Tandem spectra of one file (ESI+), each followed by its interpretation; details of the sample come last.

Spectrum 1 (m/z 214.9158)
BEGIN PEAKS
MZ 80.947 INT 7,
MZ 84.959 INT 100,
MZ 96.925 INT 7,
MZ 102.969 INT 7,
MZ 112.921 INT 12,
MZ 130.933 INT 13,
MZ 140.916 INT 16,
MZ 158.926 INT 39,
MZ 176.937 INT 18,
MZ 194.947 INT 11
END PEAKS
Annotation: Reads as inorganic or metal-containing ion. Retention 13 s.

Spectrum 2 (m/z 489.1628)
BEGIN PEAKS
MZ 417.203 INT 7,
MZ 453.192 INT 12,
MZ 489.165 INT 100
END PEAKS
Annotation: Best ion formula, uncertain: C24H31ClNaO7+. This scan alone may not settle the call. Retention 269 s.

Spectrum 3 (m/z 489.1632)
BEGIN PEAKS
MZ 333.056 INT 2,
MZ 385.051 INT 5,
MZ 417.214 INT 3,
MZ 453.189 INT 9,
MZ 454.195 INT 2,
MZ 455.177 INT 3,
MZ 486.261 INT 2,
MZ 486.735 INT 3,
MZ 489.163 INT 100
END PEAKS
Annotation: Best ion formula, uncertain: C24H31ClNaO7+. This scan alone may not settle the call. Retention 268 s.

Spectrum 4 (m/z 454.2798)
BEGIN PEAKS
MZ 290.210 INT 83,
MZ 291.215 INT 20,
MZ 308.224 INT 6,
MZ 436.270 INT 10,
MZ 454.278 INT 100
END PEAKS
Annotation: Likely formula C24H39NO7 ([M+H]+, ion C24H40NO7+). Retention 274 s.
Assigned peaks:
290.210: C18H28NO2+
454.278: C24H40NO7+ (precursor)

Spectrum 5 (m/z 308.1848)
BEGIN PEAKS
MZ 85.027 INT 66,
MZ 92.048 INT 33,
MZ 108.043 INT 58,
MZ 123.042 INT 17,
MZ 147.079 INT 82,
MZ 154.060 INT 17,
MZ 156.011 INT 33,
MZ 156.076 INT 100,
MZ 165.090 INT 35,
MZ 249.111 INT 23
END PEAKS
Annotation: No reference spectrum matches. Ranked ion formulas (unconfirmed): C17H26NO4+, score 0.56. Assuming C17H26NO4+: assigned ions: 249.111 C14H17O4+, 165.090 C10H13O2+, 147.079 C10H11O+, 123.042 C7H7O2+, 108.043 C6H6NO+, 92.048 C6H6N+, 85.027 C4H5O2+. Mass differences fit C3H9N to 249.111. Retention 270 s.

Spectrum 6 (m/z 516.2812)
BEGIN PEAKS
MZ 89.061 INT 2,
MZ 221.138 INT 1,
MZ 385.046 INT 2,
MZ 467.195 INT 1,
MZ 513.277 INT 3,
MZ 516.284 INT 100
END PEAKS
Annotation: Best ion formula, uncertain: C22H46NO10S+. This scan alone may not settle the call. Retention 268 s.

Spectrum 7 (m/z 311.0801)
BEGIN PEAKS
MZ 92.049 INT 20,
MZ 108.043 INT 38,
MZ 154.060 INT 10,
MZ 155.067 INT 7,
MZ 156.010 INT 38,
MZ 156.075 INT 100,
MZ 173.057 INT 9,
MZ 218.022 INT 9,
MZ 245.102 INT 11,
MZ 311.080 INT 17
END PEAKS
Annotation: Likely Sulfadimethoxine, COc1cc(NS(=O)(=O)c2ccc(N)cc2)nc(OC)n1 (C12H14N4O4S, [M+H]+). Retention 267 s.
Assigned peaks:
92.049: C6H6N+ (piece *c1ccc(N)cc1)
108.043: C6H6NO+
154.060: C6H8N3O2+ (piece *Nc1cc(OC)nc(OC)n1)
156.010: C6H6NO2S+ (piece *S(=O)(=O)c1ccc(N)cc1)
156.075: C6H10N3O2+ (piece *Nc1cc(OC)nc(OC)n1)
218.022: C6H8N3O4S+ (piece *S(=O)(=O)Nc1cc(OC)nc(OC)n1)
245.102: C12H13N4O2+ loss of H2O2S
311.080: C12H15N4O4S+ (precursor)
Ranked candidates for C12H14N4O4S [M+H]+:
Sulfadimethoxine, COc1cc(NS(=O)(=O)c2ccc(N)cc2)nc(OC)n1, p=0.79
sulphamoprine, COc1cc(OC)nc(NS(=O)(=O)c2ccc(N)cc2)n1, p=0.09
Sulfadoxine, COc1ncnc(NS(=O)(=O)c2ccc(N)cc2)c1OC, p=0.05
something else, p=0.07

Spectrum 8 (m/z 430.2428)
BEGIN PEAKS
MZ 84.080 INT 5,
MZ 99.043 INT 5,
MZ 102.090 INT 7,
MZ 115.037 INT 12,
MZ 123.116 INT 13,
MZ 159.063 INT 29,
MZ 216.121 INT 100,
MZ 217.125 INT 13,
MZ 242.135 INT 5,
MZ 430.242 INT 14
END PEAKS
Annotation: Likely COC(=O)CCC(=O)OCCN1C(C)(C)CC(OC(=O)CCC(=O)OC)CC1(C)C (C21H35NO8, [M+H]+). Class: Carboxylic acids and derivatives. Retention 239 s.
Assigned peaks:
84.080: C5H10N+ tetrahydropyridinium (piperidine type)
99.043: C5H7O2+
102.090: C5H12NO+
115.037: C5H7O3+ (piece *C(=O)CCC(=O)OC)
123.116: C9H15+
159.063: C7H11O4+ (piece *CCOC(=O)CCC(=O)OC)
216.121: C10H18NO4+
242.135: C12H20NO4+
430.242: C21H36NO8+ (precursor)
Ranked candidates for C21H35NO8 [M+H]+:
COC(=O)CCC(=O)OCCN1C(C)(C)CC(OC(=O)CCC(=O)OC)CC1(C)C, p=0.78
something else, p=0.22

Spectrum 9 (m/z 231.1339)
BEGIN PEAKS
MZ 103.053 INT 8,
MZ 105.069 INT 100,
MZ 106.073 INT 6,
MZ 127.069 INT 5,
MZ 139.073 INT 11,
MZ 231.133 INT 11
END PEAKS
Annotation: [M+H]+ of C11H14N6; best candidate, uncertain: 2-N-[(2-methylphenyl)methyl]-1,3,5-triazine-2,4,6-triamine, Cc1ccccc1CNc1nc(N)nc(N)n1. Class: Benzene and substituted derivatives. Retention 211 s.
Ranked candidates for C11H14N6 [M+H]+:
2-N-[(2-methylphenyl)methyl]-1,3,5-triazine-2,4,6-triamine, Cc1ccccc1CNc1nc(N)nc(N)n1, p=0.51
2-N-[(4-methylphenyl)methyl]-1,3,5-triazine-2,4,6-triamine, Cc1ccc(CNc2nc(N)nc(N)n2)cc1, p=0.04
something else, p=0.45

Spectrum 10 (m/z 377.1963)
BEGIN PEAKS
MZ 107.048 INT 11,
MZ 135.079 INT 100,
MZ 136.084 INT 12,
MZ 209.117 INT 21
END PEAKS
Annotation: [M+H]+ of C21H28O6; best candidate, uncertain: Bisphenol A bis(2,3-dihydroxypropyl) ether, CC(C)(c1ccc(OCC(O)CO)cc1)c1ccc(OCC(O)CO)cc1. Class: Benzene and substituted derivatives. Retention 291 s.
Assigned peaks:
107.048: C7H7O+
135.079: C9H11O+
209.117: C12H17O3+
Ranked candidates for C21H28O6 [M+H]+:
Bisphenol A bis(2,3-dihydroxypropyl) ether, CC(C)(c1ccc(OCC(O)CO)cc1)c1ccc(OCC(O)CO)cc1, p=0.61
something else, p=0.39

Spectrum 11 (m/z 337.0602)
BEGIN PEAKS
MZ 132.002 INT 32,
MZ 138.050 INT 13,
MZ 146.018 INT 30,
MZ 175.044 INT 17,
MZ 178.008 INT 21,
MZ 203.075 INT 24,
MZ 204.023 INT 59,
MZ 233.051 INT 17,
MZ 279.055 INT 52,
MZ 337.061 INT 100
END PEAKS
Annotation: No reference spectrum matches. Ranked ion formulas (unconfirmed): C13H13N4O5S+, score 0.11. Retention 15 s.

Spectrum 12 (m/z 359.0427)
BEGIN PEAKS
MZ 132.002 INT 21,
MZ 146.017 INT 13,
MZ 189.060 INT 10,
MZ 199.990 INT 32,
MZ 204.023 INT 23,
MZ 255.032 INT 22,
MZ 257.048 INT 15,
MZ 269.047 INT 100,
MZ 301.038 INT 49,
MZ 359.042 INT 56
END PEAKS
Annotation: Best ion formula, uncertain: C10H8N8NaO6+. Another ion of the same compound would help confirm this. Retention 15 s.

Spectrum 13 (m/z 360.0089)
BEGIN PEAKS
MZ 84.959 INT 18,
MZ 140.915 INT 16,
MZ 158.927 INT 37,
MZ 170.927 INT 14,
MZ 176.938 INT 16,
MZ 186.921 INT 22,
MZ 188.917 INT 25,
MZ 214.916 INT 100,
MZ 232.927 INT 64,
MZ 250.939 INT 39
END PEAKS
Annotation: Reads as inorganic or metal-containing ion. Retention 13 s.

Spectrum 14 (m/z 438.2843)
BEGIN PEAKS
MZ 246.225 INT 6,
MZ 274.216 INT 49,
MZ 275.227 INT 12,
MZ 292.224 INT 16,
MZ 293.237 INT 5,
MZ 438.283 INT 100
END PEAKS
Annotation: Best ion formula, uncertain: C24H40NO6+. This scan alone may not settle the call. Retention 285 s.
Assigned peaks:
274.216: C18H28NO+
292.224: C18H30NO2+
438.283: C24H40NO6+ (precursor)

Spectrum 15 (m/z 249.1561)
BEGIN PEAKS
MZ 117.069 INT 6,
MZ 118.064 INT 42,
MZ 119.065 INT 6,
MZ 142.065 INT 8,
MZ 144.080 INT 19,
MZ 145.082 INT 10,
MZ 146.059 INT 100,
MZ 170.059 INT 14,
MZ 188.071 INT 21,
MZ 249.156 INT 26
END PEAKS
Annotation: Best ion formula, uncertain: C12H22N2NaO2+. Another ion of the same compound would help confirm this. Some main peaks are unassigned, so the spectrum may be mixed. Retention 97 s.

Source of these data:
Organism or sample type: Homo sapiens
Acquired on: maXis
Preparation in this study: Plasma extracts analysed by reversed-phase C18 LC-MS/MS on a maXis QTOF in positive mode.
Sample metadata: method: C18 reversed phase, positive mode, maXis QTOF; material: blood plasma
Title: ONR - Human-Plasma - QTOF
Keywords: human, plasma
